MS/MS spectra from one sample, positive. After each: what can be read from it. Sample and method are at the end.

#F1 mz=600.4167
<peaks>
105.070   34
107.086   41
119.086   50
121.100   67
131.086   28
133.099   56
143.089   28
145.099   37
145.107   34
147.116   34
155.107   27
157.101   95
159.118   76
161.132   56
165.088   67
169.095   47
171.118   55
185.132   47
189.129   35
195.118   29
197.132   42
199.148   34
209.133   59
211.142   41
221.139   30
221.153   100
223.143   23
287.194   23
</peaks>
Low-mass fragments fit 157.101 C12H13+, 145.107 C5H13N4O+, 131.086 C10H11+, 119.086 C9H11+, 107.086 C8H11+, 105.070 C8H9+. Eluted at 161 s. CE 20.

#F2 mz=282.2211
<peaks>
102.095   2
105.070   3
106.065   13 = C7H8N+
106.999   3
134.096   100 = C9H12N+
135.088   2
135.102   12
150.136   2
169.104   2
210.131   19
211.117   4
211.135   8
212.142   3
229.124   2
240.108   5
282.217   41
</peaks>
Tentative composition C20H28N+. A better scan would help confirm this. Eluted at 161 s. CE 20.
Chance of each structure for C20H27N [M+H]+: N-phenyl-4-(2,4,4-trimethylpentan-2-yl)aniline, CC(C)(C)CC(C)(C)c1ccc(Nc2ccccc2)cc1 (0.28) | DBDPA, CC(C)(C)c1ccc(Nc2ccc(C(C)(C)C)cc2)cc1 (0.08) | not listed (0.64)

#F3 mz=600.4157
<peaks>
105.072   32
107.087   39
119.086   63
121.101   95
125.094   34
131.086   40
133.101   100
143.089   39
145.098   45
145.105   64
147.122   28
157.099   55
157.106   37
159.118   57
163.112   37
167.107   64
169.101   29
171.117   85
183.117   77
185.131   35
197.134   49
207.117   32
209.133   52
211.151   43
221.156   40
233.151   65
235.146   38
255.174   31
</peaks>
Low-mass fragments fit 133.101 C10H13+, 131.086 C10H11+, 119.086 C9H11+, 107.087 C8H11+. Eluted at 157 s. CE 20.

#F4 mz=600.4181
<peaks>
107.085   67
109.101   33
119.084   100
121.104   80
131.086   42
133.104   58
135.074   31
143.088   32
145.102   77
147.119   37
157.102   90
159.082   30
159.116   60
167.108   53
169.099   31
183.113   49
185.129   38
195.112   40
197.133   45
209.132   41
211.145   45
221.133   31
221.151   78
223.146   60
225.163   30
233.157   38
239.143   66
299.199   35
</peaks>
Low-mass fragments fit 157.102 C12H13+, 145.102 C11H13+, 131.086 C10H11+, 109.101 C8H13+. Eluted at 158 s. CE 20.

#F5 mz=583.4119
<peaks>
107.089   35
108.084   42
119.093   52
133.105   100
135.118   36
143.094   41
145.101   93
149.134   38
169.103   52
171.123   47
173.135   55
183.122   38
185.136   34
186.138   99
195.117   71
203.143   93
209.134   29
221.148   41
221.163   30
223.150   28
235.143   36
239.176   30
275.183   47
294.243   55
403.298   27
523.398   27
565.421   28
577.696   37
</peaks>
The ion is C40H55O3+. This ion alone may not settle the call. Much of the strong signal is not assigned to this ion. Eluted at 157 s. CE 20.

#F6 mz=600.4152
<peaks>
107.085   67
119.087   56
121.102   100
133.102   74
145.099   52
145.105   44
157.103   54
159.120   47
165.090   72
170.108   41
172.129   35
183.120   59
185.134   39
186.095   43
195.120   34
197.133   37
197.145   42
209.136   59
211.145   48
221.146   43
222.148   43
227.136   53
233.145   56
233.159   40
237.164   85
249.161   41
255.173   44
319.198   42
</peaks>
Low-mass fragments fit 133.102 C10H13+, 107.085 C8H11+. Eluted at 159 s. CE 20.

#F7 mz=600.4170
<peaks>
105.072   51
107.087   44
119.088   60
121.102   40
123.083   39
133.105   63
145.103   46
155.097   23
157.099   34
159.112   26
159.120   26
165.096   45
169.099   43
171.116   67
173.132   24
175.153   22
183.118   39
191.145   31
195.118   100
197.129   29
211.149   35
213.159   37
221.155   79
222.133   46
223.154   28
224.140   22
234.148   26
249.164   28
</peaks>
Low-mass fragments fit 107.087 C8H11+. Eluted at 160 s. CE 20.

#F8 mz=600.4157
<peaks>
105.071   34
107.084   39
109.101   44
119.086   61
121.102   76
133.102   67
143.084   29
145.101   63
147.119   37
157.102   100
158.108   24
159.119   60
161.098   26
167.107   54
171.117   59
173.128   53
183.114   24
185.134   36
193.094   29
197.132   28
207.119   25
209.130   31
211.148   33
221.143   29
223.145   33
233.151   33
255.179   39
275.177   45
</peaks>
Low-mass fragments fit 171.117 C13H15+, 157.102 C12H13+, 133.102 C10H13+, 119.086 C9H11+, 109.101 C8H13+, 105.071 C8H9+. Eluted at 157 s. CE 20.

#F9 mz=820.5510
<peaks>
183.943   1
184.046   2
184.072   100 = C5H15NO4P+
185.070   3
185.078   5
186.077   2
291.202   1
365.247   1
625.440   1
820.546   29 = C46H79NO9P+ precursor
</peaks>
Likely the lipid PC 38:7;O (C46H78NO9P, [M+H]+). Eluted at 158 s. CE 20.

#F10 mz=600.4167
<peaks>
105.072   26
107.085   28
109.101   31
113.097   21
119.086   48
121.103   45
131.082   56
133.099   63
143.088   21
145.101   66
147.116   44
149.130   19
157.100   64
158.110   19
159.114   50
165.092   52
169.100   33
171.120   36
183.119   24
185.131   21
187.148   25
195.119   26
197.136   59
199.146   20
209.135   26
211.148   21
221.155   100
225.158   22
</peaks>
Low-mass fragments fit 145.101 C11H13+, 119.086 C9H11+. Eluted at 161 s. CE 20.

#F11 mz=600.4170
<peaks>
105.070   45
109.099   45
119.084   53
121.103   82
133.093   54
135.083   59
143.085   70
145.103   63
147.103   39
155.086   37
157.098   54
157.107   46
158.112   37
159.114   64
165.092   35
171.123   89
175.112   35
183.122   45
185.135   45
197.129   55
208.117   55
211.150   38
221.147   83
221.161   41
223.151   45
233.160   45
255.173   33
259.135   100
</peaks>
Low-mass fragments fit 155.086 C12H11+, 105.070 C8H9+. Eluted at 160 s. CE 20.

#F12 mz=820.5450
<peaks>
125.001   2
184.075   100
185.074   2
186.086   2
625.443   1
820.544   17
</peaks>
Likely the lipid PC 38:7;O (C46H78NO9P, [M+H]+). Eluted at 159 s. CE 20.

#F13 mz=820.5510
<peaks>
115.079   1
125.000   2
155.958   1
184.074   100 = C5H15NO4P+
185.070   1
185.083   6
186.070   2
324.318   1
335.692   1
365.222   4 = C21H34O3P+
548.945   1
707.143   1
816.615   1
820.545   35 = C46H79NO9P+ precursor
</peaks>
Likely the lipid PC 38:7;O (C46H78NO9P, [M+H]+). Eluted at 158 s. CE 20.

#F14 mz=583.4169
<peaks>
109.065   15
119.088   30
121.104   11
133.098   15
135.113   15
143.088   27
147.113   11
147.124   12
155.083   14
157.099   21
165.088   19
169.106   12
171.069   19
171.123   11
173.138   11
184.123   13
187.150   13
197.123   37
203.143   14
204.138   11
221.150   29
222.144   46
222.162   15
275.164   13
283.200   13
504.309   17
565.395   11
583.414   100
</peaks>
Tentative composition C40H55O3+. This ion alone may not settle the call. Much of the strong signal is not assigned to this ion. Eluted at 158 s. CE 20.

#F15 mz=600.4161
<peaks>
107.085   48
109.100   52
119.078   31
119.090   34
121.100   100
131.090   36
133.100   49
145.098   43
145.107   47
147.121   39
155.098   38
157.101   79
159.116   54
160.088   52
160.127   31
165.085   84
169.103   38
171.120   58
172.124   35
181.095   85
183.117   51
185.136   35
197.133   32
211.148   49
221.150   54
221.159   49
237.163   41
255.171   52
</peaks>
Low-mass fragments fit 157.101 C12H13+. Eluted at 160 s. CE 20.

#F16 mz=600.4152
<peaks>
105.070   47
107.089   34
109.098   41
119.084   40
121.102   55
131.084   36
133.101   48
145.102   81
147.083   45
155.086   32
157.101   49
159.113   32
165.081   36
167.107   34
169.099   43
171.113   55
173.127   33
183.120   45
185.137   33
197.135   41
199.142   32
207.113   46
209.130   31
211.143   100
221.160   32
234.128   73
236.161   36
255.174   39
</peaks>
Low-mass fragments fit 157.101 C12H13+, 155.086 C12H11+, 145.102 C11H13+, 133.101 C10H13+, 105.070 C8H9+. Eluted at 159 s. CE 20.

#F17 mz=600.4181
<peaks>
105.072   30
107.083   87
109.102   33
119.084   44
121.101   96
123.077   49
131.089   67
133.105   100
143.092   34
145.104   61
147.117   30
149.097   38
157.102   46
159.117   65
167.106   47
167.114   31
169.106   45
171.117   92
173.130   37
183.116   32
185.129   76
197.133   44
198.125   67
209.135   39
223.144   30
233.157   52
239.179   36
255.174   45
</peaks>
Low-mass fragments fit 171.117 C13H15+, 159.117 C12H15+, 157.102 C12H13+, 147.117 C11H15+, 109.102 C8H13+. Eluted at 158 s. CE 20.

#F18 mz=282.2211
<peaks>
106.065   6 = C7H8N+
106.071   4
117.065   2
118.063   2
133.083   2
133.093   2
134.096   100 = C9H12N+
135.102   8
137.086   2
147.100   2
170.095   7 = C12H12N+
171.104   2
182.108   2
186.015   4
193.082   2
210.124   4
210.136   3
211.117   3
211.128   14
211.140   11
212.146   2
224.125   6
235.262   2
256.120   2
276.337   2
282.221   84 = C20H28N+ precursor
</peaks>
[M+H]+ of C20H27N; probably DBDPA, CC(C)(C)c1ccc(Nc2ccc(C(C)(C)C)cc2)cc1 or a near isomer. Likely class: Benzene and substituted derivatives. A better scan would help confirm this. Eluted at 161 s. CE 20.
Chance of each structure for C20H27N [M+H]+: DBDPA, CC(C)(C)c1ccc(Nc2ccc(C(C)(C)C)cc2)cc1 (0.42) | N-phenyl-4-(2,4,4-trimethylpentan-2-yl)aniline, CC(C)(C)CC(C)(C)c1ccc(Nc2ccccc2)cc1 (0.20) | not listed (0.38)

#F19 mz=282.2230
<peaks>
106.055   2
106.062   3
106.068   3
119.077   2
133.089   4
134.098   100 = C9H12N+
135.098   8
135.104   3
136.107   2
165.075   2
168.091   2
169.093   2
170.091   2
182.104   4
207.030   1
210.099   2
210.125   10
211.085   2
211.124   3
211.141   2
211.156   2
212.131   5
224.136   2
226.753   2
282.223   74 = C20H28N+ precursor
</peaks>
[M+H]+ of C20H27N; probably DBDPA, CC(C)(C)c1ccc(Nc2ccc(C(C)(C)C)cc2)cc1 or a near isomer. Likely class: Benzene and substituted derivatives. A better scan would help confirm this. Eluted at 160 s. CE 20.
Chance of each structure for C20H27N [M+H]+: DBDPA, CC(C)(C)c1ccc(Nc2ccc(C(C)(C)C)cc2)cc1 (0.42) | N-phenyl-4-(2,4,4-trimethylpentan-2-yl)aniline, CC(C)(C)CC(C)(C)c1ccc(Nc2ccccc2)cc1 (0.20) | not listed (0.38)

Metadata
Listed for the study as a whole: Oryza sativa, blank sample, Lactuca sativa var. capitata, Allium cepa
Instrument: Waters Xevo G2 Q-Tof
Run details: organism: Cucumis melo var. cantalupo; growth med: soil (promix and vermiculite); tissue: leaf, stem
Title: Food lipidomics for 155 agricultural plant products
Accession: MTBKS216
